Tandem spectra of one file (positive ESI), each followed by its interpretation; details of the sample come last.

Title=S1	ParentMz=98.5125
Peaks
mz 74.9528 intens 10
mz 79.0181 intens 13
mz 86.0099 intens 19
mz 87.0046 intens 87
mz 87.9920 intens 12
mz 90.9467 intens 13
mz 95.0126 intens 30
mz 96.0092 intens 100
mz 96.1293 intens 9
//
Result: No formula scored well. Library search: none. RT 1.7 min.

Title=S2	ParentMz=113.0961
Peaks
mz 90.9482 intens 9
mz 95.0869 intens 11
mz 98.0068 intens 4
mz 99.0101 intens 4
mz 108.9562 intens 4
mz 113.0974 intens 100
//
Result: Ion C7H13O+, likely [M+H]+ of C7H12O; structure open. RT 1.7 min.

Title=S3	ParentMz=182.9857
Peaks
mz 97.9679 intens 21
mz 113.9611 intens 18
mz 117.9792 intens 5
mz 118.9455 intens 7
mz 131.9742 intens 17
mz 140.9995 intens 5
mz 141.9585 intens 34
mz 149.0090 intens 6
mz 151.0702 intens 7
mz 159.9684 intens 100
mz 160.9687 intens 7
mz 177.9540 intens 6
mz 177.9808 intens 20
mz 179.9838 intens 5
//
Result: Likely inorganic or metal-containing ion. RT 1.9 min.

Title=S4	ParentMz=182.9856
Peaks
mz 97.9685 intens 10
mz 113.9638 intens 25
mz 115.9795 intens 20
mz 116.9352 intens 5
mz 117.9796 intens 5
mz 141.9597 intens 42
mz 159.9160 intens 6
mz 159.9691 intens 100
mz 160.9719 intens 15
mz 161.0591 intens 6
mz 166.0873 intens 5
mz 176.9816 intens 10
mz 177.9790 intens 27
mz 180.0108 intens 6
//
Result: Likely inorganic or metal-containing ion. RT 1.9 min.

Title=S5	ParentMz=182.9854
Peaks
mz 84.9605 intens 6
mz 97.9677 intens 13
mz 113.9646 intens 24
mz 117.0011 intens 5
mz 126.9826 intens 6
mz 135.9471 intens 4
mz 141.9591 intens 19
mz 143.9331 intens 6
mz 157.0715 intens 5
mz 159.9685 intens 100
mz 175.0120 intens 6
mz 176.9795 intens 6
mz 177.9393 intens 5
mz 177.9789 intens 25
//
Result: Likely inorganic or metal-containing ion. RT 1.9 min.

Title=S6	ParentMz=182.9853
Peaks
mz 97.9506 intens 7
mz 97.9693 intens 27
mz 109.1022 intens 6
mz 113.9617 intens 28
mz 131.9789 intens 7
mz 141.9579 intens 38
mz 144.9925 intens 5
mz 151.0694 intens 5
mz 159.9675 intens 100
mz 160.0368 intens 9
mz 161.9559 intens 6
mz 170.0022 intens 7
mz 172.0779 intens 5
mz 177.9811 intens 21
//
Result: Likely inorganic or metal-containing ion. RT 2.1 min.

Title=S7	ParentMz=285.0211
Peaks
mz 92.0493 intens 14 C6H6N+ (C4H4ClN3O2S lost)
mz 108.0442 intens 21 C6H6NO+ (C4H4ClN3OS lost)
mz 130.0163 intens 4 C4H5ClN3+ (C6H5NO2S lost)
mz 156.0115 intens 100 C6H6NO2S+ (C4H4ClN3 lost)
mz 157.0153 intens 8
mz 285.0210 intens 93 precursor
//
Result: Tentatively Sulfachloropyridazine, Nc1ccc(S(=O)(=O)Nc2ccc(Cl)nn2)cc1 (C10H9ClN4O2S, [M+H]+). Class: Benzene and substituted derivatives. RT 2.1 min.
Candidates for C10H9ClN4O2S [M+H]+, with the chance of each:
- Sulfachloropyridazine, Nc1ccc(S(=O)(=O)Nc2ccc(Cl)nn2)cc1 (65%)
- Sulfaclozine, Nc1ccc(S(=O)(=O)Nc2cncc(Cl)n2)cc1 (4%)
- other (31%)

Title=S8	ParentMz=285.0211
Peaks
mz 92.0496 intens 12 C6H6N+ (C4H4ClN3O2S lost)
mz 108.0447 intens 15 C6H6NO+ (C4H4ClN3OS lost)
mz 130.0177 intens 4
mz 156.0115 intens 100 C6H6NO2S+ (C4H4ClN3 lost)
mz 157.0145 intens 8
mz 158.0069 intens 4
mz 285.0211 intens 100 precursor
//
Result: Tentatively Sulfachloropyridazine, Nc1ccc(S(=O)(=O)Nc2ccc(Cl)nn2)cc1 (C10H9ClN4O2S, [M+H]+). Class: Benzene and substituted derivatives. RT 2.1 min.
Candidates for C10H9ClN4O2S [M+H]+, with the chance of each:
- Sulfachloropyridazine, Nc1ccc(S(=O)(=O)Nc2ccc(Cl)nn2)cc1 (65%)
- Sulfaclozine, Nc1ccc(S(=O)(=O)Nc2cncc(Cl)n2)cc1 (4%)
- other (31%)

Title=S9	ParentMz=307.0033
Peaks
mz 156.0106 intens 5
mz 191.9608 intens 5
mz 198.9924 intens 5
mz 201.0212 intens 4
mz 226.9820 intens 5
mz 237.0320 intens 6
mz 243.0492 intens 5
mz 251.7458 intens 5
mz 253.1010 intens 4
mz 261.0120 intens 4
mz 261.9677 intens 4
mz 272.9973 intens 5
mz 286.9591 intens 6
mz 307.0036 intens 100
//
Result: Ion formula C10H9ClN4NaO2S+; adduct and structure open. This ion alone may not settle the call. RT 2.1 min.

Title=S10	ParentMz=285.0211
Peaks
mz 92.0495 intens 11 C6H6N+ (C4H4ClN3O2S lost)
mz 108.0448 intens 13 C6H6NO+ (C4H4ClN3OS lost)
mz 130.0163 intens 3
mz 156.0116 intens 99 C6H6NO2S+ (C4H4ClN3 lost)
mz 157.0146 intens 7
mz 285.0211 intens 100 precursor
//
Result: Tentatively Sulfachloropyridazine, Nc1ccc(S(=O)(=O)Nc2ccc(Cl)nn2)cc1 (C10H9ClN4O2S, [M+H]+). Class: Benzene and substituted derivatives. RT 2.1 min.
Candidates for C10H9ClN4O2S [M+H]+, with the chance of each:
- Sulfachloropyridazine, Nc1ccc(S(=O)(=O)Nc2ccc(Cl)nn2)cc1 (65%)
- Sulfaclozine, Nc1ccc(S(=O)(=O)Nc2cncc(Cl)n2)cc1 (4%)
- other (31%)

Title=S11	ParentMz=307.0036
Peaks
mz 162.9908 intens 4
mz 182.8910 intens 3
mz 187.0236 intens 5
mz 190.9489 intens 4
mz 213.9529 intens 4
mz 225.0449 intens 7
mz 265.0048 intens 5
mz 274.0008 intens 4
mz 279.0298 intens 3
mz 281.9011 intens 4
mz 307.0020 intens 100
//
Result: Tentative composition C10H9ClN4NaO2S+. This ion alone may not settle the call. RT 2.1 min.

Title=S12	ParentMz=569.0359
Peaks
mz 156.0083 intens 46
mz 170.0637 intens 11 C8H12NOS+
mz 245.9013 intens 10
mz 285.0249 intens 100
mz 286.0247 intens 10
mz 287.0135 intens 40
mz 288.0205 intens 14
mz 366.8303 intens 10
mz 447.4972 intens 14
mz 449.4967 intens 11
mz 486.1654 intens 11
mz 488.9377 intens 14
mz 497.6814 intens 12
mz 526.0227 intens 11
//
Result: Ion formula C20H19Cl2N8O4S2+; adduct and structure open. This scan alone may not settle the call. RT 2.1 min.

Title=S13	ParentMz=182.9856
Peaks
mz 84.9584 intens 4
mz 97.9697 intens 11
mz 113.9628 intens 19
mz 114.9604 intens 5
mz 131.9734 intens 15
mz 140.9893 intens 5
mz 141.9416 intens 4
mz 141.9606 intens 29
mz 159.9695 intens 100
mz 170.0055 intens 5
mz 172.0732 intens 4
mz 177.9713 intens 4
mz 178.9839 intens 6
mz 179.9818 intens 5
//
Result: Likely inorganic or metal-containing ion. RT 2.1 min.

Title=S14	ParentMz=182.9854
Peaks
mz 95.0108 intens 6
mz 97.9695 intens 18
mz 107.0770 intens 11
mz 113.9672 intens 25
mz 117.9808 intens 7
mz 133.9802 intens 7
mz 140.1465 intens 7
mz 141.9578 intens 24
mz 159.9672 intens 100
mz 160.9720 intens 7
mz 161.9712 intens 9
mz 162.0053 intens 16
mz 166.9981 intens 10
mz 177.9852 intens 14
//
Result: Likely inorganic or metal-containing ion. RT 2.2 min.

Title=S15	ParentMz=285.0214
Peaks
mz 85.1039 intens 7
mz 92.0470 intens 14
mz 108.0431 intens 25 C4H4N4+•
mz 140.1464 intens 8
mz 156.0122 intens 100 C6H6NO2S+ (C4H4ClN3 lost)
mz 173.0278 intens 10
mz 189.0043 intens 9
mz 214.9488 intens 7
mz 219.0151 intens 11
mz 227.0493 intens 8
mz 233.9110 intens 7
mz 238.0303 intens 15
mz 283.1770 intens 8
mz 285.0209 intens 71 precursor
//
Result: Likely Sulfaclozine, Nc1ccc(S(=O)(=O)Nc2cncc(Cl)n2)cc1 or a close isomer (C10H9ClN4O2S, [M+H]+). Class: Benzene and substituted derivatives. RT 2.2 min.
Candidates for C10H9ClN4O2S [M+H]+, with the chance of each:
- Sulfachloropyridazine, Nc1ccc(S(=O)(=O)Nc2ccc(Cl)nn2)cc1 (30%)
- Sulfaclozine, Nc1ccc(S(=O)(=O)Nc2cncc(Cl)n2)cc1 (30%)
- other (40%)

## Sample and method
Acquired on: maXis
Study design: Metabolomics of a mouse model of autism induced by maternal immune stimulation (poly I:C) in pregnant mice, with offspring or dams carrying or not Streptococcus colonization. Many tissues and biofluids (feces, brain, liver, placenta, intestine, serum, urine) were sampled.
Run type: blank
Project: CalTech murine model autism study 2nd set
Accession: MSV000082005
